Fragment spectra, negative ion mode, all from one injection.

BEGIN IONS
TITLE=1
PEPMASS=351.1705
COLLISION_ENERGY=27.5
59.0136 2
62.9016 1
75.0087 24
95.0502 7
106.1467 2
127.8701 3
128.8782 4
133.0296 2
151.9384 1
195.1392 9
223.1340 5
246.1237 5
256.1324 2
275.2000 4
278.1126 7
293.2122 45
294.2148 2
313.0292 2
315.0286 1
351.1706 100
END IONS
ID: Low-mass fragments fit 95.0502 C6H7O-, 75.0087 C2H3O3-.

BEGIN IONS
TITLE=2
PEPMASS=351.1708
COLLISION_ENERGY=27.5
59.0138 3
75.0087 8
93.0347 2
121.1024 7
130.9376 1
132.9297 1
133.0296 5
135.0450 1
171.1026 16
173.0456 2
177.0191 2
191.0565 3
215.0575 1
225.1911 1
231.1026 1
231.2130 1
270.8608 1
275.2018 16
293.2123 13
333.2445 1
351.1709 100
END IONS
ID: Low-mass fragments fit 171.1026 C9H15O3-, 121.1024 C9H13-, 93.0347 C6H5O-, 75.0087 C2H3O3-, 59.0138 C2H3O2-.

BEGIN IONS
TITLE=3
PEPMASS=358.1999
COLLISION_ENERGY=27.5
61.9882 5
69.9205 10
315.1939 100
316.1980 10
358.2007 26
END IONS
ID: Mass differences fit HNCO to 315.1939. Best ion formula, uncertain: C17H24N7O2-. Confidence 0.54.

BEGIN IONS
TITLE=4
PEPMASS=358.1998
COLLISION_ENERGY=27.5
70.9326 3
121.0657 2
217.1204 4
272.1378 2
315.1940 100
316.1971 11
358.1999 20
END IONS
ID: Mass differences fit HNCO to 315.1940. Fragment formulas: 315.1940 C16H23N6O-, 217.1204 C10H13N6-. Best ion formula, uncertain: C17H24N7O2-. Confidence 0.54.

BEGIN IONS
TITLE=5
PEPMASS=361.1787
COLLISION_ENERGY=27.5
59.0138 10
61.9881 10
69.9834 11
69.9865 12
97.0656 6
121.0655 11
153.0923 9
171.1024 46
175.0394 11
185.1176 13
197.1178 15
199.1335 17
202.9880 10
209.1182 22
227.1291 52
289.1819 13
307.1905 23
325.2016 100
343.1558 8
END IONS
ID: Mass differences fit HCl to 325.2016. Main product ions: 227.1291 C12H19O4-, 209.1182 C12H17O3-, 171.1024 C9H15O3-. Best ion formula, uncertain: C18H30ClO5-. Confidence 0.81.

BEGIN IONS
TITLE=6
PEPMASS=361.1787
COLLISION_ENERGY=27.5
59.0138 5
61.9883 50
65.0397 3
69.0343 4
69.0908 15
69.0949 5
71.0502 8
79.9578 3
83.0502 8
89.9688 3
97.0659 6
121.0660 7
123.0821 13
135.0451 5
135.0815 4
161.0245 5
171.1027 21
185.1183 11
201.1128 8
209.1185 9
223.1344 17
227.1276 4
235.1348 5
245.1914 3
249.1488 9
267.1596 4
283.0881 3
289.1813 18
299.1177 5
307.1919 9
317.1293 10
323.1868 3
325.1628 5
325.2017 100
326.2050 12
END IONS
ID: Mass differences fit HCl to 325.2017. Fragment formulas: 325.2017 C18H29O5-, 289.1813 C18H25O3-, 223.1344 C13H19O3-, 171.1027 C9H15O3-. Best ion formula, uncertain: C18H30ClO5-. Confidence 0.84.

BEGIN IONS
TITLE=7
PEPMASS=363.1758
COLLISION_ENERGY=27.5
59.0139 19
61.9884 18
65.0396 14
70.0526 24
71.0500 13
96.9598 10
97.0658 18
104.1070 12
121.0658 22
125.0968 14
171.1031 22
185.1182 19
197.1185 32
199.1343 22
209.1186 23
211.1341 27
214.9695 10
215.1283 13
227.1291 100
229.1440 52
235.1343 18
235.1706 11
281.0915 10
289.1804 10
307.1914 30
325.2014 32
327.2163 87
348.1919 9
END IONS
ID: Low-mass fragments fit 171.1031 C9H15O3-, 121.0658 C8H9O-, 97.0658 C6H9O-, 71.0500 C4H7O-, 65.0396 C5H5-, 59.0139 C2H3O2-.

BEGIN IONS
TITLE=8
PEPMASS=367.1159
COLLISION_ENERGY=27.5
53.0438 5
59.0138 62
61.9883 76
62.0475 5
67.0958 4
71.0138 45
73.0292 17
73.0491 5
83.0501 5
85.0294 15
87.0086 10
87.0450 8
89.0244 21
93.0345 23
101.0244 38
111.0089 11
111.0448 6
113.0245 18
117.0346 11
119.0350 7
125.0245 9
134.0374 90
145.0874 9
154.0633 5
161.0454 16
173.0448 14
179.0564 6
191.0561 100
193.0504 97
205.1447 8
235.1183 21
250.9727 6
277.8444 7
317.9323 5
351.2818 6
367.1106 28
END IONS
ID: Low-mass fragments fit 113.0245 C5H5O3-, 101.0244 C4H5O3-, 93.0345 C6H5O-, 89.0244 C3H5O3-, 85.0294 C4H5O2-, 73.0292 C3H5O2-, 71.0138 C3H3O2-, 59.0138 C2H3O2-. Formula candidates: C16H19N2O8- (score 0.14, explains 92%).

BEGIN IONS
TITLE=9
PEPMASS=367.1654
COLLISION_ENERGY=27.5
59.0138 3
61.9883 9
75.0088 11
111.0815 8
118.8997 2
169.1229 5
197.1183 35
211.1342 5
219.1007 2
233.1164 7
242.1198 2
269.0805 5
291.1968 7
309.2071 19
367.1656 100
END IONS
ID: Low-mass fragments fit 111.0815 C7H11O-, 75.0088 C2H3O3-, 59.0138 C2H3O2-.

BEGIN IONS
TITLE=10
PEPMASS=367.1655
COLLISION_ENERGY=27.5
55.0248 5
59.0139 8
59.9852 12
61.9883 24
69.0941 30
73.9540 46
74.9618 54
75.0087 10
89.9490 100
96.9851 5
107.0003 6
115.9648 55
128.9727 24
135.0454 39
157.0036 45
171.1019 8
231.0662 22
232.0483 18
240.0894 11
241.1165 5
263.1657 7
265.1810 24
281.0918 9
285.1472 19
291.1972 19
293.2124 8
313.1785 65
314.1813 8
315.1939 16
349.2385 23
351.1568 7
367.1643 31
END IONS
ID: Low-mass fragments fit 75.0087 C2H3O3-, 59.0139 C2H3O2-.

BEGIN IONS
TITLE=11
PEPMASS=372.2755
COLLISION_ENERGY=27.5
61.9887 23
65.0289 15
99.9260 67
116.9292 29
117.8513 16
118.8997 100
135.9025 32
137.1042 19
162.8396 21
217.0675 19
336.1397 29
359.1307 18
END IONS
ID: Best ion formula, uncertain: C20H38NO5-. Some main peaks are unassigned, so the spectrum may be mixed.

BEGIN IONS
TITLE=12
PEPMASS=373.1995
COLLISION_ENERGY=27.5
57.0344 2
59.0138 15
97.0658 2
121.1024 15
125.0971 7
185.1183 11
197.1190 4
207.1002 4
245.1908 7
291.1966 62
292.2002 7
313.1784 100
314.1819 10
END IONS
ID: Mass differences fit C2H4O2 to 313.1784. Low-mass fragments fit 125.0971 C8H13O-, 121.1024 C9H13-, 59.0138 C2H3O2-.

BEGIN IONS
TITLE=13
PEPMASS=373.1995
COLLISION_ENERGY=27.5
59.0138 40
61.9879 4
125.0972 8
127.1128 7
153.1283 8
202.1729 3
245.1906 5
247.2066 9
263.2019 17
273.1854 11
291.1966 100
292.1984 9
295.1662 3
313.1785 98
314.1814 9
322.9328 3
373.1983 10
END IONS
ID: Mass differences fit C2H4O2 to 313.1785. Low-mass fragments fit 153.1283 C10H17O-, 127.1128 C8H15O-, 125.0972 C8H13O-, 59.0138 C2H3O2-.

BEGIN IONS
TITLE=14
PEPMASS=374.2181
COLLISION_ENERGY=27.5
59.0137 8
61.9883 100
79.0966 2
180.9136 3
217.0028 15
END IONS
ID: Low-mass fragments fit 59.0137 C2H3O2-. Formula candidates: C18H32NO7- (score 0.61, explains 64%).

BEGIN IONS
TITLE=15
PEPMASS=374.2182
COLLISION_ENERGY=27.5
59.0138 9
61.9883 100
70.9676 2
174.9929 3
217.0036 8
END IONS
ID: Low-mass fragments fit 59.0138 C2H3O2-. Formula candidates: C18H32NO7- (score 0.82, explains 57%).

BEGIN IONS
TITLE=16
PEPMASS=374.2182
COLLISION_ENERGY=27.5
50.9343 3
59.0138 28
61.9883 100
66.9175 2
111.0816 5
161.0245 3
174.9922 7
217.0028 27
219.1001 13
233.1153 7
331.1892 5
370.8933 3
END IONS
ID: Formula candidates: C18H32NO7- (score 0.82, explains 47%). Under C18H32NO7-: peaks explained: 111.0816 C7H11O-, 59.0138 C2H3O2-.
